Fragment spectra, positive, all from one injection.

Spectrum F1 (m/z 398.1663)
70.0654 = 18 = C4H8N+, 84.0810 = 12 = C5H10N+, 85.1013 = 10 = C6H13+, 86.0965 = 23 = C5H12N+, 97.0285 = 12 = C5H5O2+, 110.0711 = 18, 111.0442 = 14 = C6H7O2+, 126.0551 = 42 = C6H8NO2+, 128.1068 = 16 = C7H14NO+, 129.0547 = 13 = C6H9O3+, 132.1020 = 14 = C6H14NO2+, 137.0457 = 20, 138.0549 = 88 = C7H8NO2+, 144.0659 = 20 = C6H10NO3+, 145.1335 = 25, 147.1127 = 11, 168.0654 = 37 = C8H10NO3+, 186.0760 = 49 = C8H12NO4+, 204.0867 = 100 = C8H14NO5+, 205.0899 = 13, 236.1133 = 19 = C9H18NO6+, 286.0265 = 12
Identity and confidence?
Ion C15H28NO11+, likely [M+H]+ of C15H27NO11; structure open. Class: Organooxygen compounds. Retention 0.4 min.
Chance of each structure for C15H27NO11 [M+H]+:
  0.16 COC1OC(CO)C(O)C(OC2OC(CO)C(O)C(O)C2O)C1NC(C)=O
  0.08 beta-Galp-(1->4)-GlcpNAc-OMe, COC1OC(CO)C(OC2OC(CO)C(O)C(O)C2O)C(O)C1NC(C)=O
  0.76 none of these

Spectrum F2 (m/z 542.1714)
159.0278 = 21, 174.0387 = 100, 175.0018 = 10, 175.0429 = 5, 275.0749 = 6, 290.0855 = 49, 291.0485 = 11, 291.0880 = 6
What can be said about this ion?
Formula candidates: C20H32NO16+ (94% of fragment height); C24H32NO11S+ (100% of fragment height). If C20H32NO16+: peaks explained: 291.0485 C14H11O7+, 290.0855 C11H16NO8+, 275.0749 C11H15O8+, 174.0387 C6H8NO5+, 159.0278 C6H7O5+. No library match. Retention 0.4 min.

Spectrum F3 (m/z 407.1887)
70.0654 = 16 = C4H8N+, 72.0812 = 5 = C4H10N+, 84.0443 = 6 = C4H6NO+, 84.0810 = 14 = C5H10N+, 86.0966 = 7 = C5H12N+, 88.0395 = 3, 102.0551 = 4, 103.9431 = 4, 104.0529 = 5, 120.0808 = 100 = C8H10N+, 127.0502 = 6 = C5H7N2O2+, 129.1023 = 6 = C6H13N2O+, 150.0581 = 7, 166.0864 = 91 = C9H12NO2+, 167.0805 = 4, 210.0506 = 8 = C8H8N3O4+, 229.7721 = 4, 407.1895 = 56 = precursor
Best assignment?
Tentative composition C17H28N4NaO6+. Another ion of the same compound would help confirm this. Retention 0.5 min.

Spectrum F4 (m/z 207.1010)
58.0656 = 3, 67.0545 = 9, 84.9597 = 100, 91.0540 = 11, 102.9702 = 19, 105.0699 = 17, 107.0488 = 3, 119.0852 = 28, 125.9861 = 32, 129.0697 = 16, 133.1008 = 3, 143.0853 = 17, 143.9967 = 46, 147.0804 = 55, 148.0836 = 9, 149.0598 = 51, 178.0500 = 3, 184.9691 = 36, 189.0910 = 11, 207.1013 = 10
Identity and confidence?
Tentative composition C12H15O3+. Some main peaks are unassigned, so the spectrum may be mixed. Retention 1.4 min.

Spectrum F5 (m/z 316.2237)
70.0654 = 13 = C4H8N+, 72.0810 = 100 = C4H10N+, 84.0808 = 5 = C5H10N+, 86.0964 = 29 = C5H12N+, 105.0333 = 9 = C7H5O+, 116.0705 = 11 = C5H10NO2+, 118.0859 = 3, 129.1018 = 9 = C6H13N2O+, 149.0597 = 68 = C9H9O2+, 150.0629 = 4, 171.1490 = 77 = C9H19N2O+, 172.1523 = 8, 173.1282 = 11 = C8H17N2O2+, 199.1435 = 31 = C10H19N2O2+, 217.1544 = 10 = C10H21N2O3+
Identity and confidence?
Tentatively CC(C)C(N)C(=O)NC(C(=O)NC(C(=O)O)C(C)C)C(C)C or a related isomer (C15H29N3O4, [M+H]+). Class: Polypeptides. Retention 1.6 min.
Chance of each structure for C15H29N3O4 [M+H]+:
  0.69 CC(C)C(N)C(=O)NC(C(=O)NC(C(=O)O)C(C)C)C(C)C
  0.31 none of these

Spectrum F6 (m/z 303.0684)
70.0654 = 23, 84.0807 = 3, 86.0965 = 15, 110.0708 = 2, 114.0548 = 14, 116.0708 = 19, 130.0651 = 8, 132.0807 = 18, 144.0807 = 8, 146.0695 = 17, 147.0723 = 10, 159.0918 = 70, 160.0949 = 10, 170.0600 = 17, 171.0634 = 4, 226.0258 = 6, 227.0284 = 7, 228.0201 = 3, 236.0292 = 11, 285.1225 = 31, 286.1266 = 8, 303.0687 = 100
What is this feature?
By mass alone: 116.0708 C5H10NO2+, 114.0548 C5H8NO2+, 86.0965 C5H12N+, 70.0654 C4H8N+. Commonly read as 86.0965 (leucine or isoleucine immonium), 70.0654 (proline immonium), though other structures fit. No confident formula. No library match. Retention 2.1 min.

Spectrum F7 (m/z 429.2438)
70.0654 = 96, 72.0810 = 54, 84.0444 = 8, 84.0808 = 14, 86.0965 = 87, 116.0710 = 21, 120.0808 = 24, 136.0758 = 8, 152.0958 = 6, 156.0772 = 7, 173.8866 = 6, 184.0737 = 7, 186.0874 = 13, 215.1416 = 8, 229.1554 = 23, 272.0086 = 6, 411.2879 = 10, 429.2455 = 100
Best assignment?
By mass alone: 120.0808 C8H10N+, 116.0710 C5H10NO2+, 86.0965 C5H12N+, 84.0808 C5H10N+, 84.0444 C4H6NO+, 72.0810 C4H10N+, 70.0654 C4H8N+. Commonly read as 120.0808 (phenylalanine immonium), 70.0654 (proline immonium), though other structures fit. Formula candidates: C17H37N2O10+ (85% of fragment height). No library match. Retention 2.2 min.

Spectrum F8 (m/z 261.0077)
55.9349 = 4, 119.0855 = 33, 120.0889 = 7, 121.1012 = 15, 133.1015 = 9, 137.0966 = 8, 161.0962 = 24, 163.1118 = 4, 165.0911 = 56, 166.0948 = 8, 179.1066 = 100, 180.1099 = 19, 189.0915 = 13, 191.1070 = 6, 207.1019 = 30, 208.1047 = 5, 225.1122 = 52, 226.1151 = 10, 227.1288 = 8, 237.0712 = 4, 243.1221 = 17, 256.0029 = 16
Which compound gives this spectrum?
No confident formula. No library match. Retention 2.3 min.

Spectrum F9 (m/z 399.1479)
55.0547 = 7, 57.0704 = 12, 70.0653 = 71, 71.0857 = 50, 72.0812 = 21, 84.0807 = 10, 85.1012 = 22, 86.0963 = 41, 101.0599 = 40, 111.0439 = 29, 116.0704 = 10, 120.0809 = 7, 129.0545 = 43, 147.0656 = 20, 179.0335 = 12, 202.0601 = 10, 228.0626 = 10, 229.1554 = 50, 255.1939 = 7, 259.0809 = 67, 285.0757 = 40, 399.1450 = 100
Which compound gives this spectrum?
By mass alone: 120.0809 C8H10N+, 116.0704 C5H10NO2+, 86.0963 C5H12N+, 85.1012 C6H13+, 84.0807 C5H10N+, 72.0812 C4H10N+, 71.0857 C5H11+, 70.0653 C4H8N+, 57.0704 C4H9+, 55.0547 C4H7+. Commonly read as 86.0963 (leucine or isoleucine immonium), 70.0653 (proline immonium), though other structures fit. Formula candidates: C20H23N4O3S+ (100% of fragment height). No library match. Retention 2.5 min.

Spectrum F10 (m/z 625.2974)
70.0653 = 14 = C4H8N+, 72.0810 = 7 = C4H10N+, 86.0963 = 19 = C5H12N+, 129.1022 = 23 = C6H13N2O+, 136.0757 = 100 = C8H10NO+, 137.0790 = 5, 157.0958 = 4, 159.0924 = 5 = C10H11N2+, 188.0703 = 27 = C11H10NO2+, 192.1023 = 12 = C11H14NO2+, 205.0971 = 20 = C11H13N2O2+, 237.1224 = 5 = C12H17N2O3+, 243.9943 = 3, 265.1184 = 13, 266.1221 = 5, 306.1455 = 24 = C15H20N3O4+, 307.1484 = 4, 313.3028 = 4, 421.2096 = 6, 470.9991 = 3
Which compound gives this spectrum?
Tentative composition C31H41N6O8+. Retention 2.6 min.

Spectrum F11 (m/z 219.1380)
56.9653 = 3, 82.9452 = 4, 95.0486 = 5 = C6H7O+, 119.0495 = 5 = C8H7O+, 131.0856 = 8 = C10H11+, 154.9423 = 5, 163.0756 = 17 = C10H11O2+, 164.0829 = 20 = C10H12O2+•, 172.9519 = 20, 174.1559 = 5, 177.0911 = 100 = C11H13O2+, 178.0944 = 6, 191.1078 = 5 = C12H15O2+, 196.9933 = 4, 197.0125 = 15, 219.1387 = 49 = precursor
What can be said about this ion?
Tentative composition C14H19O2+. Retention 2.6 min.
Chance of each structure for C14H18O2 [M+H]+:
  0.11 2,2,7,7-tetramethyl-3,6-dihydrofuro[3,2-g][1]benzofuran, CC1(C)Cc2ccc3c(c2O1)OC(C)(C)C3
  0.07 2,2-dimethyl-7-(2-methylprop-2-enoxy)-3H-1-benzofuran, C=C(C)COc1cccc2c1OC(C)(C)C2
  0.82 none of these

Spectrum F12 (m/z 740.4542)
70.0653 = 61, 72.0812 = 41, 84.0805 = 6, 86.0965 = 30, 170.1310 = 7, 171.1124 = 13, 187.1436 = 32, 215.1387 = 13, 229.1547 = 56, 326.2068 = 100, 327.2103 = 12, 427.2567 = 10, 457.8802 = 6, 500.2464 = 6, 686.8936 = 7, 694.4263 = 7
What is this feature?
By mass alone: 86.0965 C5H12N+, 84.0805 C5H10N+, 72.0812 C4H10N+, 70.0653 C4H8N+. Commonly read as 86.0965 (leucine or isoleucine immonium), 70.0653 (proline immonium), though other structures fit. No confident formula. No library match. Retention 2.7 min.

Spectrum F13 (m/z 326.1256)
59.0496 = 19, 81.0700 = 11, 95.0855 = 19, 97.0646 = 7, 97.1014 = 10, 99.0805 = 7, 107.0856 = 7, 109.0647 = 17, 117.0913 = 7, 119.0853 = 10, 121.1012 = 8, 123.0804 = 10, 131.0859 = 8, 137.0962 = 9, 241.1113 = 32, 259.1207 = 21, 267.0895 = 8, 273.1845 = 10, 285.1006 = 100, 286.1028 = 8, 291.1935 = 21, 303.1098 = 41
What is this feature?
By mass alone: 131.0859 C10H11+, 121.1012 C9H13+, 119.0853 C9H11+, 107.0856 C8H11+, 97.1014 C7H13+, 95.0855 C7H11+, 81.0700 C6H9+, 59.0496 C3H7O+. No confident formula. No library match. Retention 2.8 min.

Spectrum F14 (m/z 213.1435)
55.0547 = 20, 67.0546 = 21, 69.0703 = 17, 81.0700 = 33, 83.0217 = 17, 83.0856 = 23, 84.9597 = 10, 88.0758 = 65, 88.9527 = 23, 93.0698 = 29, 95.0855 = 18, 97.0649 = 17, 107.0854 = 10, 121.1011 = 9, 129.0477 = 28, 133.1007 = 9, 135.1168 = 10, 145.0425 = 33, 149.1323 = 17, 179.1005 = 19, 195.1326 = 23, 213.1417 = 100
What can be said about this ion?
Losses from the precursor: H2O to 195.1326. By mass alone: 149.1323 C11H17+, 135.1168 C10H15+, 121.1011 C9H13+, 107.0854 C8H11+, 95.0855 C7H11+, 93.0698 C7H9+, 83.0856 C6H11+, 81.0700 C6H9+, 69.0703 C5H9+, 67.0546 C5H7+, 55.0547 C4H7+. No confident formula. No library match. Retention 2.9 min.

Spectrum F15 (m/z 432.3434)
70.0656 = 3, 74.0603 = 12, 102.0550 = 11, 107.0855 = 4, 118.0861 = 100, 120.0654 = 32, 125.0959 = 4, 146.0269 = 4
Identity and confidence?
By mass alone: 120.0654 C4H10NO3+, 118.0861 C5H12NO2+, 102.0550 C4H8NO2+, 74.0603 C3H8NO+. Formula candidates: C22H46N3O5+ (77% of fragment height). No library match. Retention 3.4 min.

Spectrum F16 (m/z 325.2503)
57.0702 = 6 = C4H9+, 64.9776 = 6, 69.0702 = 8 = C5H9+, 81.0700 = 12 = C6H9+, 93.0700 = 8 = C7H9+, 95.0856 = 12 = C7H11+, 97.0650 = 6 = C6H9O+, 97.1010 = 5 = C7H13+, 107.0854 = 7 = C8H11+, 109.1011 = 11 = C8H13+, 145.1011 = 29 = C11H13+, 147.1168 = 72 = C11H15+, 148.1197 = 10, 159.1171 = 13 = C12H15+, 161.0969 = 6 = C11H13O+, 199.1489 = 8 = C15H19+, 215.1808 = 6 = C16H23+, 235.2463 = 5, 255.2116 = 6 = C19H27+, 288.2383 = 6, 307.2421 = 8 = C23H31+, 325.2519 = 100 = precursor
Identity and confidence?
Tentative composition C23H33O+. Possibly formed in the source. Retention 4.8 min.

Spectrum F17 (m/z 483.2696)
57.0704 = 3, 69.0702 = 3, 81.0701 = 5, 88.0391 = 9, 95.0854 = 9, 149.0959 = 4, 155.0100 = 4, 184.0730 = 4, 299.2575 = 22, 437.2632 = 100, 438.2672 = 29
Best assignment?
Losses from the precursor: CH2O2 to 437.2632. By mass alone: 95.0854 C7H11+, 88.0391 C3H6NO2+. No confident formula. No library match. Retention 5.0 min.

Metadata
Organism: Mus musculus
Acquired on: Q Exactive
Study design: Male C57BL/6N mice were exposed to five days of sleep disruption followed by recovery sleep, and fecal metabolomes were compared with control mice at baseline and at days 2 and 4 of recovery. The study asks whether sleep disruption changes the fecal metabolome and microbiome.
Method: C18 UHPLC, Q Exactive, positive mode
Strain: C57BL/6N
Material: feces
Dataset: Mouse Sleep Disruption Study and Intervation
Tags: Sleep Disruption
Repository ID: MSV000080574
